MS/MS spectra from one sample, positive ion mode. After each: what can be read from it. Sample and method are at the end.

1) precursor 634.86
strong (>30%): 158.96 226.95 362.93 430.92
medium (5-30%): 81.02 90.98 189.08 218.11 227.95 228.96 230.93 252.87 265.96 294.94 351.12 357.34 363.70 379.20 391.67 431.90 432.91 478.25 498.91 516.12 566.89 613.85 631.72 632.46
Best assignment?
Likely inorganic or metal-containing ion. tR 1197 s.

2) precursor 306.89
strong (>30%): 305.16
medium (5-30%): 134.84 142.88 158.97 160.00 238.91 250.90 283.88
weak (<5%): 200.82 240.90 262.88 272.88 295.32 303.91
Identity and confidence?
Likely inorganic or metal-containing ion. tR 1206 s.

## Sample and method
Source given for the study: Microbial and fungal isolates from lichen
Mass spectrometer: maXis
Material: agar culture extract
Title: Lichen isolates
